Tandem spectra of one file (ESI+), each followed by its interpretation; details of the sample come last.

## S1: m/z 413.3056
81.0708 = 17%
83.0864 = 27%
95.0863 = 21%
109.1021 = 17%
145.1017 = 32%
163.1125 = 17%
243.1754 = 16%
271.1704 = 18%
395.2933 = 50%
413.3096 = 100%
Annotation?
Best ion formula, uncertain: C27H41O3+. This ion alone may not settle the call. (p = 0.78). It comes off at 7.9 min.
Peaks:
  413.3096: precursor
  271.1704: C18H23O2+
  243.1754: C17H23O+
  163.1125: C11H15O+
  145.1017: C11H13+
  109.1021: C8H13+
  95.0863: C7H11+
  83.0864: C6H11+
  81.0708: C6H9+

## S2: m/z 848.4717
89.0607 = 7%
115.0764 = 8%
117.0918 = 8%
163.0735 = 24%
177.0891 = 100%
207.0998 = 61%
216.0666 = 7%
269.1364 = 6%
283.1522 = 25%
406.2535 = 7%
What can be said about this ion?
Low-mass fragments fit 117.0918 C6H13O2+, 115.0764 C6H11O2+, 89.0607 C4H9O2+. It comes off at 8.0 min.

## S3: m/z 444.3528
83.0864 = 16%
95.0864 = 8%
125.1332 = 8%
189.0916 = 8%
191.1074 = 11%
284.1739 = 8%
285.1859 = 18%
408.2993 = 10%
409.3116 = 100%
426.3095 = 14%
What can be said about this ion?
Low-mass fragments fit 125.1332 C9H17+, 95.0864 C7H11+, 83.0864 C6H11+. It comes off at 8.0 min.

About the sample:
Species: Epicoccum nigrum
Mass spectrometer: Q Exactive
Preparation in this study: Crude extracts of 1 L cultures grown for 1 week; analysed on a Q Exactive mass spectrometer.
Study design: Crude extracts of fungal and bacterial strains isolated from citrus trees under high citrus greening (HLB) pressure were profiled by LC-MS. All strains inhibited Liberibacter crescens in vitro. The design has no replicated comparison groups.
Sample: material: crude extract of culture; strain: cf0051; time: 1 week; setting: dark
Data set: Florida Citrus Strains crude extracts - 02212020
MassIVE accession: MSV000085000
